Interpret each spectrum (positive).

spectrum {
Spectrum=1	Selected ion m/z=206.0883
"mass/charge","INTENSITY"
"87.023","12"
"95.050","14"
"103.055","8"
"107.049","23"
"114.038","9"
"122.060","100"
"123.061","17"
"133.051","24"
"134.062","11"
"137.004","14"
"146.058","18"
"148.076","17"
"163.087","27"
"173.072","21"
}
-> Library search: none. No confident formula. Low-mass fragments fit 107.049 C7H7O+. RT 2.3 min.

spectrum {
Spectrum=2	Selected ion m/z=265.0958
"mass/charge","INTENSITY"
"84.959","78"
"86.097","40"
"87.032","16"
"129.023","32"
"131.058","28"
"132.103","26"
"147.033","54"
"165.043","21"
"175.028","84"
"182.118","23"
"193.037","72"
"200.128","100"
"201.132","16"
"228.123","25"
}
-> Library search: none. No confident formula. Low-mass fragments fit 86.097 C5H12N+. Commonly read as 86.097 (leucine or isoleucine immonium), though other structures fit. RT 0.4 min.

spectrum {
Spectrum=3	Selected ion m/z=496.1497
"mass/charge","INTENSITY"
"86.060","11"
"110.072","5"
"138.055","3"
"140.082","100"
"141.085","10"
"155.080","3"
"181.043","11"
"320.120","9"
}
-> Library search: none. No confident formula. Low-mass fragments fit 140.082 C6H10N3O+, 86.060 C4H8NO+. RT 2.5 min.

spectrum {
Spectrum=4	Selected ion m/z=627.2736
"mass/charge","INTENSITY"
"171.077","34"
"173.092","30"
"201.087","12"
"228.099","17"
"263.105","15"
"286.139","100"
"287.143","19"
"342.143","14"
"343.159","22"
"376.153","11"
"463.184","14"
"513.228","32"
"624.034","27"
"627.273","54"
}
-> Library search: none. No confident formula. Low-mass fragments fit 173.092 C7H13N2O3+, 171.077 C7H11N2O3+. RT 0.5 min.

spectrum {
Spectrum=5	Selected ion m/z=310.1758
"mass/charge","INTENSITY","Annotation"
"70.066","23",""
"84.081","6","C5H10N+"
"86.061","5","C4H8NO+"
"98.060","12","C5H8NO+"
"110.071","10","C5H8N3+"
"116.071","14","C5H10NO2+"
"122.062","4",""
"126.056","7","C6H8NO2+"
"136.076","19","C8H10NO+"
"167.114","5",""
"195.114","4",""
"213.124","100","C10H17N2O3+ (C5H7NO lost)"
"215.127","5",""
"310.176","9","C15H24N3O4+ precursor"
}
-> Best ion formula, uncertain: C15H24N3O4+. The call may need more than this one scan. (p = 0.74). RT 0.5 min.
Candidates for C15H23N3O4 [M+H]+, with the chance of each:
  0.44 Pro-Pro-Pro, O=C(O)C1CCCN1C(=O)C1CCCN1C(=O)C1CCCN1
  0.56 something else

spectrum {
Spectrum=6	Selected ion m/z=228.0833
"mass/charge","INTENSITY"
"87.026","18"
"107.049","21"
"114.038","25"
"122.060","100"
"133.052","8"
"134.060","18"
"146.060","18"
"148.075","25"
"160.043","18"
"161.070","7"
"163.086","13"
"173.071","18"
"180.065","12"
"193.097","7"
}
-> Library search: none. No confident formula. RT 1.2 min.

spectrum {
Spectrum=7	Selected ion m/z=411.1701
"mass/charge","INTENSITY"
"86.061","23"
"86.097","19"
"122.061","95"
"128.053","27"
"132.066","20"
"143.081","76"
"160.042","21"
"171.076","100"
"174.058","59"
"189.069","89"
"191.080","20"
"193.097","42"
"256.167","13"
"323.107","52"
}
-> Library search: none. Ranked ion formulas (unconfirmed): C18H27N4O5S+ 0.20. Low-mass fragments fit 171.076 C7H11N2O3+, 143.081 C6H11N2O2+, 132.066 C5H10NO3+, 122.061 C7H8NO+, 86.097 C5H12N+. Commonly read as 86.097 (leucine or isoleucine immonium), though other structures fit. RT 2.2 min.

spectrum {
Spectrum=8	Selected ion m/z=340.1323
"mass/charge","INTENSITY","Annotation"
"107.049","39","C7H7O+"
"114.037","13","C5H8NS+"
"122.060","6","C7H8NO+"
"126.038","6","C6H8NS+"
"128.052","7","C6H10NS+"
"136.076","6","C8H10NO+"
"143.064","8","C6H11N2S+"
"160.043","29","C6H10NO2S+"
"163.086","10","C9H11N2O+"
"189.069","100","C7H13N2O2S+"
"190.072","10",""
"191.070","5","C11H11O3+"
"305.097","6",""
"323.107","9","C15H19N2O4S+ (NH3 lost)"
}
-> Tentatively CC1(C)SC(CNC(=O)C(N)c2ccc(O)cc2)NC1C(=O)O (C15H21N3O4S, [M+H]+). Likely class: Carboxylic acids and derivatives. (p = 0.63). RT 1.5 min.
Candidates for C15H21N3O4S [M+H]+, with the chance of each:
  0.63 CC1(C)SC(CNC(=O)C(N)c2ccc(O)cc2)NC1C(=O)O
  0.37 something else

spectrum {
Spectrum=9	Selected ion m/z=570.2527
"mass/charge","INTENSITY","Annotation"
"116.070","30","C5H10NO2+"
"143.082","32","C6H11N2O2+"
"171.077","45","C7H11N2O3+"
"173.092","30","C7H13N2O3+"
"228.100","24","C10H10N7+"
"285.118","23","C10H21O9+"
"286.141","100",""
"287.142","22",""
"343.160","16","C13H27O10+"
"398.169","14","C18H26N2O8+•"
"455.190","12","C18H27N6O8+"
"513.233","12",""
"568.271","14",""
"570.251","67","C23H36N7O10+ precursor"
}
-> Ion C23H36N7O10+, likely [M+H]+ of C23H35N7O10; structure open. (p = 0.83). RT 0.5 min.

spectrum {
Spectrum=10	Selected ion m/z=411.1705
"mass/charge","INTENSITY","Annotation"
"107.049","12","C7H7O+"
"122.060","100","C7H8NO+"
"128.053","22","C6H10NS+"
"160.043","10","C6H10NO2S+"
"174.057","67",""
"189.070","84",""
"191.082","17","C10H11N2O2+"
"193.097","37","C10H13N2O2+"
"194.102","9",""
"220.107","11",""
"229.063","10",""
"277.102","11",""
"323.106","56","C15H19N2O4S+ (C3H8N2O lost)"
"324.104","13",""
}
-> Best ion formula, uncertain: C18H27N4O5S+. (p = 0.58). RT 1.2 min.
Candidates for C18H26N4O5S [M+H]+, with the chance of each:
  0.11 CC(N)C(=O)NC(C(=O)NCC1NC(C(=O)O)C(C)(C)S1)c1ccc(O)cc1 (in silico)
  0.89 something else

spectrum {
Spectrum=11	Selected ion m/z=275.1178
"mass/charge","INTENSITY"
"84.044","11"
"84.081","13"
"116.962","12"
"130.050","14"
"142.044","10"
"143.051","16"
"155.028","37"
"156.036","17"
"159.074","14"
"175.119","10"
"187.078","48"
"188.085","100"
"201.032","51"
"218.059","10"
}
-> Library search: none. Ranked ion formulas (unconfirmed): C10H19N4O3S+ 0.08. Low-mass fragments fit 130.050 C5H8NO3+, 84.081 C5H10N+, 84.044 C4H6NO+. RT 0.3 min.

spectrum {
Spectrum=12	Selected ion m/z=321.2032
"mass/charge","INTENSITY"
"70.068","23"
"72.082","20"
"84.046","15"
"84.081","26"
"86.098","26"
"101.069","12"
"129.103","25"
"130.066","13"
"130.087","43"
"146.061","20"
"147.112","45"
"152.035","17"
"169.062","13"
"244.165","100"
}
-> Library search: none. No confident formula. Low-mass fragments fit 129.103 C6H13N2O+, 84.081 C5H10N+. Commonly read as 84.081 (lysine or pipecolate immonium), though other structures fit. RT 2.3 min.

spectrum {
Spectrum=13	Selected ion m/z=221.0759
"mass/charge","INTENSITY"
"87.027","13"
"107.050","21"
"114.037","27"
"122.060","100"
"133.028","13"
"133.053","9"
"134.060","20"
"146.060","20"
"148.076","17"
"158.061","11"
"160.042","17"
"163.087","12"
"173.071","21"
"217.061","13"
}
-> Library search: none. No confident formula. Low-mass fragments fit 122.060 C7H8NO+, 107.050 C7H7O+. RT 0.7 min.

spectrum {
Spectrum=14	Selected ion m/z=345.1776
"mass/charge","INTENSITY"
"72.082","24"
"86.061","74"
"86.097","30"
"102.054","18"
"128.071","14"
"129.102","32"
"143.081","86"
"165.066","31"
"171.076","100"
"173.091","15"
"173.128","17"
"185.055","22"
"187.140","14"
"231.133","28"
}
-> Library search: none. No confident formula. Low-mass fragments fit 173.128 C8H17N2O2+, 171.076 C7H11N2O3+, 143.081 C6H11N2O2+, 128.071 C6H10NO2+. RT 0.5 min.

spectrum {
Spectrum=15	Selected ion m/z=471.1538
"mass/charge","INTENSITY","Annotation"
"105.067","17","C3H9N2O2+"
"107.051","9",""
"122.059","100","C7H8NO+"
"128.053","44","C6H10NS+"
"174.057","81",""
"175.062","19",""
"189.070","72",""
"191.084","20",""
"195.071","9",""
"209.091","78","C10H13N2O3+"
"223.066","10",""
"236.105","14","C13H16O4+•"
"323.108","52","C18H17N3OS+•"
"324.110","10",""
}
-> Ion C19H27N4O8S+, likely [M+H]+ of C19H26N4O8S; structure open. (p = 0.78). RT 0.8 min.
Candidates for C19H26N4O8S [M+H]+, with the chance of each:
  0.12 CC1(C)SC(C(NC(=O)C(NC(=O)C(N)CO)c2ccc(O)cc2)C(=O)O)NC1C(=O)O (in silico)
  0.03 CC1(C)SC(C(NC(=O)C(N)c2ccc(O)cc2)C(=O)OCC(N)C(=O)O)NC1C(=O)O (in silico)
  0.03 CC(C)(S)C(N=CC(NC(=O)C(N)c1ccc(O)cc1)C(=O)O)C(=O)NC(CO)C(=O)O (in silico)
  0.82 something else

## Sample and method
Species: Acinonyx jubatus
MS platform: maXis
Study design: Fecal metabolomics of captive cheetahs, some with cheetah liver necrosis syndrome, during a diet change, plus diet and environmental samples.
Health: healthy
Material: feces
Treatment: Special Beef diet
Data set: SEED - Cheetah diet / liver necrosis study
